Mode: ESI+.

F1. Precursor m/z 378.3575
strong (>30%): 89.0603 151.0966 [C6H15O4+]
medium (5-30%): 85.1018 [C6H13+] 133.0860
weak (<5%): 81.0705 99.1179 107.0707 [C4H11O3+] 149.0238 156.9625 203.9084 290.2201 341.1403 361.3321
Result: [M+NH4]+ of C21H44O4; a weak lead is 2-[2-(2-pentadecoxyethoxy)ethoxy]ethanol, CCCCCCCCCCCCCCCOCCOCCOCCO or something close to it. Class: Organooxygen compounds. (p = 0.66). Eluted at 687 s.
Chance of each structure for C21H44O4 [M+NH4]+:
2-[2-(2-pentadecoxyethoxy)ethoxy]ethanol, CCCCCCCCCCCCCCCOCCOCCOCCO: 0.66
other: 0.34

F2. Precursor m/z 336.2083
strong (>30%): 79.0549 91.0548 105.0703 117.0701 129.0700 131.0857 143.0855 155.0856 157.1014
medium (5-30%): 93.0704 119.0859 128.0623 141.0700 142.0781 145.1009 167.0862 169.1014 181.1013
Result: Formula candidates: C19H31NO2P+ 0.66. The first would be C19H30NO2P as [M+H]+. Small ions: 169.1014 C13H13+, 167.0862 C13H11+, 157.1014 C12H13+, 155.0856 C12H11+, 143.0855 C11H11+, 141.0700 C11H9+, 131.0857 C10H11+, 129.0700 C10H9+, 119.0859 C9H11+, 117.0701 C9H9+, 105.0703 C8H9+, 93.0704 C7H9+, 91.0548 C7H7+. Often a marker: 91.0548 (benzyl or tropylium); isomers are possible. Eluted at 689 s.

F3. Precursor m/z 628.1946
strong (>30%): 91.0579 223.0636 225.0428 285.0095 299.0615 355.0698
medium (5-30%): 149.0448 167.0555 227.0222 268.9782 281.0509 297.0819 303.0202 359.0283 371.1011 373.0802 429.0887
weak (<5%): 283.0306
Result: Likely siloxane background ion. (p = 0.95). Eluted at 691 s.

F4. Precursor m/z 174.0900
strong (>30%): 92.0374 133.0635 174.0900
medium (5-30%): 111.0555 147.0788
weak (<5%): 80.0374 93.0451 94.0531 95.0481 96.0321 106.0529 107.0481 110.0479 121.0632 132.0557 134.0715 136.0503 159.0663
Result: Mass differences fit HCN to 147.0788. Small ions: 134.0715 C7H8N3+, 132.0557 C7H6N3+. Eluted at 691 s.

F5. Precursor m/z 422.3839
strong (>30%): 89.0602 133.0860 195.1227 [C8H19O5+]
medium (5-30%): 85.1018 [C6H13+] 107.0705 [C4H11O3+] 151.0965 [C6H15O4+] 177.1122 405.3595
weak (<5%): 81.0706 87.0448 95.0857 97.1017 119.0866 291.7472 386.3146 404.3196
Result: [M+NH4]+ of C23H48O5; a weak lead is 2-[2-[2-(2-pentadecoxyethoxy)ethoxy]ethoxy]ethanol, CCCCCCCCCCCCCCCOCCOCCOCCOCCO or something close to it. Class: Organooxygen compounds. (p = 0.51). Eluted at 692 s.
Chance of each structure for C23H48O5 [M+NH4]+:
2-[2-[2-(2-pentadecoxyethoxy)ethoxy]ethoxy]ethanol, CCCCCCCCCCCCCCCOCCOCCOCCOCCO: 0.51
other: 0.49

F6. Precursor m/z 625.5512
strong (>30%): 115.0869 [C5H11N2O+] 625.5515 [C37H73N2O5+ precursor]
medium (5-30%): 116.0710 [C5H10NO2+] 351.3001 [C21H39N2O2+] 365.3159 [C22H41N2O2+] 366.3006 [C22H40NO3+] 383.3266 [C22H43N2O3+]
weak (<5%): 81.0706 83.0863 95.0860 121.1015 130.0868 133.0980 141.0662 159.0770 347.3052 369.3112 607.5395
Result: C37H73N2O5+; most likely C37H72N2O5 as [M+H]+. No structure assigned. Class: Carboxylic acids and derivatives. (p = 0.99). Eluted at 693 s.
Chance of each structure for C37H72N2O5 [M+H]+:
Ornithine-containing lipid, CC(C)CCCCCCCCCCCC(=O)OC(CCCCCCCCCCCC(C)C)CC(=O)NC(CCCN)C(=O)O: 0.14
CCCCCCCCCCCCCCCC(=O)OC(CCCCCCCC)CCCCCCC(=O)NC(CCCN)C(=O)O: 0.04
other: 0.82

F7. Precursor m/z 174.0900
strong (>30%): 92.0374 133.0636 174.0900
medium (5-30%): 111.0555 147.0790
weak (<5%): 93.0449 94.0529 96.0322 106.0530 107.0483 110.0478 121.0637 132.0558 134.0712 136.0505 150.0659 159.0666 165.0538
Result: Mass differences fit HCN to 147.0790. Small ions: 134.0712 C7H8N3+, 132.0558 C7H6N3+. Eluted at 697 s.

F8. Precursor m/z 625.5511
strong (>30%): 115.0869 [C5H11N2O+]
medium (5-30%): 95.0861 [C7H11+] 116.0707 [C5H10NO2+] 130.0863 [C6H12NO2+] 347.3063 365.3163 [C22H41N2O2+] 366.3005 [C22H40NO3+] 383.3267 [C22H43N2O3+] 545.4015 625.5511 [C37H73N2O5+ precursor]
weak (<5%): 81.0705 83.0861 97.0766 109.1017 141.0659 351.3000 369.3109 607.5381
Result: C37H73N2O5+; most likely C37H72N2O5 as [M+H]+. No structure assigned. Class: Carboxylic acids and derivatives. (p = 0.99). Eluted at 699 s.
Chance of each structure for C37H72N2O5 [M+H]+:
Ornithine-containing lipid, CC(C)CCCCCCCCCCCC(=O)OC(CCCCCCCCCCCC(C)C)CC(=O)NC(CCCN)C(=O)O: 0.14
CCCCCCCCCCCCCCCC(=O)OC(CCCCCCCC)CCCCCCC(=O)NC(CCCN)C(=O)O: 0.04
other: 0.82

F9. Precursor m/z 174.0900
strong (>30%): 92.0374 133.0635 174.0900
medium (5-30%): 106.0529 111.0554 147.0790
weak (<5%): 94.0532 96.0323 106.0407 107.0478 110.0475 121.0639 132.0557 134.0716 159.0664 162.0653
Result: Mass differences fit HCN to 147.0790. Small ions: 134.0716 C7H8N3+, 132.0557 C7H6N3+. Eluted at 702 s.

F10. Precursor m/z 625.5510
strong (>30%): 115.0869 [C5H11N2O+] 365.3161 [C22H41N2O2+] 625.5507 [C37H73N2O5+ precursor]
medium (5-30%): 116.0707 [C5H10NO2+] 130.0866 [C6H12NO2+] 351.3021 [C21H39N2O2+] 366.3004 [C22H40NO3+] 383.3268 [C22H43N2O3+] 545.4029 607.5392
weak (<5%): 81.0705 95.0862 97.0765 121.1015 141.0661 347.3059 369.3112 [C21H41N2O3+] 401.3366
Result: C37H73N2O5+; most likely C37H72N2O5 as [M+H]+. No structure assigned. Class: Carboxylic acids and derivatives. (p = 0.99). Eluted at 704 s.
Chance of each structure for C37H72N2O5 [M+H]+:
Ornithine-containing lipid, CC(C)CCCCCCCCCCCC(=O)OC(CCCCCCCCCCCC(C)C)CC(=O)NC(CCCN)C(=O)O: 0.14
CCCCCCCCCCCCCCCC(=O)OC(CCCCCCCC)CCCCCCC(=O)NC(CCCN)C(=O)O: 0.04
other: 0.82

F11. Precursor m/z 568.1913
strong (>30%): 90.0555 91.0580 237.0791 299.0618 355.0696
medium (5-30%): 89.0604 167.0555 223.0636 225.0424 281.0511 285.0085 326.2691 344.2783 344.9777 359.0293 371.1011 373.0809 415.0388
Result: Small ions: 90.0555 C3H8NO2+. Eluted at 705 s.

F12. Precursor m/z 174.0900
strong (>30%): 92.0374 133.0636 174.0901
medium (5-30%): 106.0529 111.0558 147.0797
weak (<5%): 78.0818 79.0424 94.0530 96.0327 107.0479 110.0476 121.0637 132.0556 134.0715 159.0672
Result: Mass differences fit HCN to 147.0797. Small ions: 134.0715 C7H8N3+, 132.0556 C7H6N3+. Eluted at 708 s.

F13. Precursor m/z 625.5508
strong (>30%): 115.0869 [C5H11N2O+] 625.5519 [C37H73N2O5+ precursor]
medium (5-30%): 81.0704 [C6H9+] 116.0710 [C5H10NO2+] 130.0865 [C6H12NO2+] 347.3045 351.3006 [C21H39N2O2+] 365.3166 [C22H41N2O2+] 366.3002 [C22H40NO3+] 383.3268 [C22H43N2O3+] 545.4021
weak (<5%): 95.0862 97.1017 121.1015 141.0661 369.3135 401.3385 607.5396
Result: C37H73N2O5+; most likely C37H72N2O5 as [M+H]+. No structure assigned. Class: Carboxylic acids and derivatives. (p = 0.98). Eluted at 710 s.
Chance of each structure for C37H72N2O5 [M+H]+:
Ornithine-containing lipid, CC(C)CCCCCCCCCCCC(=O)OC(CCCCCCCCCCCC(C)C)CC(=O)NC(CCCN)C(=O)O: 0.14
CCCCCCCCCCCCCCCC(=O)OC(CCCCCCCC)CCCCCCC(=O)NC(CCCN)C(=O)O: 0.04
other: 0.82

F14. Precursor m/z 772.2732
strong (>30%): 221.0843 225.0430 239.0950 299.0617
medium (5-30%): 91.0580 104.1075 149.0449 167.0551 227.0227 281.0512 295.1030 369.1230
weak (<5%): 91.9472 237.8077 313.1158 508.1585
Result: Likely siloxane background ion. (p = 0.95). Eluted at 714 s.

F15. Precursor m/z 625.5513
strong (>30%): 115.0870 [C5H11N2O+] 625.5513 [C37H73N2O5+ precursor]
medium (5-30%): 116.0709 [C5H10NO2+] 130.0860 [C6H12NO2+] 347.3047 351.3011 [C21H39N2O2+] 365.3165 [C22H41N2O2+] 366.3010 [C22H40NO3+] 383.3264 [C22H43N2O3+] 545.4019
weak (<5%): 93.0706 95.0862 97.1019 111.1170 113.0714 233.2254 401.3358 607.5399
Result: C37H73N2O5+; most likely C37H72N2O5 as [M+H]+. No structure assigned. Class: Carboxylic acids and derivatives. (p = 0.98). Eluted at 716 s.
Chance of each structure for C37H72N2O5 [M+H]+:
Ornithine-containing lipid, CC(C)CCCCCCCCCCCC(=O)OC(CCCCCCCCCCCC(C)C)CC(=O)NC(CCCN)C(=O)O: 0.14
CCCCCCCCCCCCCCCC(=O)OC(CCCCCCCC)CCCCCCC(=O)NC(CCCN)C(=O)O: 0.04
other: 0.82

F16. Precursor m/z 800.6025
strong (>30%): 104.1074 [C5H14NO+] 800.6042 [C48H82NO8+ precursor]
medium (5-30%): 132.1020 [C6H14NO2+]
weak (<5%): 75.9466 78.0758 78.0804 81.0705 86.0971 [C5H12N+] 91.0548 160.8822 178.1084 208.7747 312.3193 634.2542 786.0957
Result: Tentative composition C48H82NO8+. Eluted at 716 s.

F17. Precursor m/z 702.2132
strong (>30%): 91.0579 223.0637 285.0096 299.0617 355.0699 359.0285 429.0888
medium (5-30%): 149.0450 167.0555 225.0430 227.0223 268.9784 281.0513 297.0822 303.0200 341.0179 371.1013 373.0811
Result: Likely siloxane background ion. (p = 0.95). Eluted at 716 s.

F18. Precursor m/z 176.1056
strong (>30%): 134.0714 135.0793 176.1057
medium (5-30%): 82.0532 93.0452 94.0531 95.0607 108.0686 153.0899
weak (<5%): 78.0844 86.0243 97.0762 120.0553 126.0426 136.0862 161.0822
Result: Small ions: 134.0714 C7H8N3+. Eluted at 717 s.

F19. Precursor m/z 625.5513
strong (>30%): 115.0869 [C5H11N2O+] 625.5509 [C37H73N2O5+ precursor]
medium (5-30%): 116.0710 [C5H10NO2+] 130.0865 [C6H12NO2+] 347.3051 351.3004 [C21H39N2O2+] 365.3170 [C22H41N2O2+] 366.3008 [C22H40NO3+] 383.3265 [C22H43N2O3+]
weak (<5%): 81.0706 95.0860 [C7H11+] 97.0765 97.1019 109.1015 141.0660 369.3101 401.3373 607.5405 [C37H71N2O4+]
Result: C37H73N2O5+; most likely C37H72N2O5 as [M+H]+. No structure assigned. Class: Carboxylic acids and derivatives. (p = 1.00). Eluted at 721 s.
Chance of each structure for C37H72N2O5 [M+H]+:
Ornithine-containing lipid, CC(C)CCCCCCCCCCCC(=O)OC(CCCCCCCCCCCC(C)C)CC(=O)NC(CCCN)C(=O)O: 0.14
CCCCCCCCCCCCCCCC(=O)OC(CCCCCCCC)CCCCCCC(=O)NC(CCCN)C(=O)O: 0.04
other: 0.82

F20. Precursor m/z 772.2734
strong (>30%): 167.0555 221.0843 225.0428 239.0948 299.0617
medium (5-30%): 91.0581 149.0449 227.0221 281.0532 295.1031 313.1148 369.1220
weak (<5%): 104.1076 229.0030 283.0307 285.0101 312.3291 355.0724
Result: Likely siloxane background ion. (p = 0.95). Eluted at 725 s.

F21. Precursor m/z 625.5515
strong (>30%): 115.0869 [C5H11N2O+] 625.5522 [C37H73N2O5+ precursor]
medium (5-30%): 116.0710 [C5H10NO2+] 130.0865 [C6H12NO2+] 347.3075 351.3000 365.3164 [C22H41N2O2+] 366.3002 [C22H40NO3+] 383.3276 [C22H43N2O3+]
weak (<5%): 81.0707 83.0861 95.0862 [C7H11+] 97.0766 97.1017 109.1016 141.0662 369.3132 607.5420 [C37H71N2O4+]
Result: C37H73N2O5+; most likely C37H72N2O5 as [M+H]+. No structure assigned. Class: Carboxylic acids and derivatives. (p = 1.00). Eluted at 727 s.
Chance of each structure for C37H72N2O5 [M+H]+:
Ornithine-containing lipid, CC(C)CCCCCCCCCCCC(=O)OC(CCCCCCCCCCCC(C)C)CC(=O)NC(CCCN)C(=O)O: 0.14
CCCCCCCCCCCCCCCC(=O)OC(CCCCCCCC)CCCCCCC(=O)NC(CCCN)C(=O)O: 0.04
other: 0.82

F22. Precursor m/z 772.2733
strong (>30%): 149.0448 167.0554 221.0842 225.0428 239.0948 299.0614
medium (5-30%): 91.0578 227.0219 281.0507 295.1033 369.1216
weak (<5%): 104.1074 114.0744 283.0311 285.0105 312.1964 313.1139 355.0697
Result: Likely siloxane background ion. (p = 0.95). Eluted at 731 s.

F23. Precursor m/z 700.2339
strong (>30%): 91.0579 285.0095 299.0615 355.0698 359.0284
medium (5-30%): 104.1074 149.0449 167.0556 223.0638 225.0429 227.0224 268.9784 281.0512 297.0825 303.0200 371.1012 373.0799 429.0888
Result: Likely siloxane background ion. (p = 0.95). Eluted at 732 s.

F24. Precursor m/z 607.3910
strong (>30%): 327.0778 [C18H16O4P+] 397.1563 [C23H26O4P+] 467.2346 [C28H36O4P+] 537.3129 [C33H46O4P+]
medium (5-30%): 607.3920 [C38H56O4P+ precursor]
weak (<5%): 251.0456 379.1912
Result: C38H56O4P+; most likely C38H55O4P as [M+H]+. No structure assigned. Class: Organic phosphoric acids and derivatives. (p = 0.88). Eluted at 732 s.
Chance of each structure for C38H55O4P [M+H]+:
CCC(C)(C)c1ccc(OP(=O)(Oc2ccccc2)Oc2ccc(C(C)(C)CC)cc2C(C)(C)CC)c(C(C)(C)CC)c1 (in silico): 0.10
CCC(C)(C)c1ccc(OP(=O)(Oc2ccc(C(C)(C)CC)cc2)Oc2ccc(C(C)(C)CC)cc2C(C)(C)CC)cc1 (in silico): 0.06
other: 0.84

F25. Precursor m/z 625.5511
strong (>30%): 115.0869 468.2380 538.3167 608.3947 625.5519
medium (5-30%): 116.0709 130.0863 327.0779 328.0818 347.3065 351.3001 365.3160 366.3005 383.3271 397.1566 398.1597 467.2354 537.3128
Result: C37H73N2O5+; most likely C37H72N2O5 as [M+H]+. No structure assigned. Eluted at 734 s.

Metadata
Source given for the study: Lingulodinium
Mass spectrometer: Q Exactive
Preparation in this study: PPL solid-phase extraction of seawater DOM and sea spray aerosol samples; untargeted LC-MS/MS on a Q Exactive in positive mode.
Sample: method: positive mode; setting: coastal pier, red tide bloom; material: seawater dissolved organic matter (PPL extracted)
Study: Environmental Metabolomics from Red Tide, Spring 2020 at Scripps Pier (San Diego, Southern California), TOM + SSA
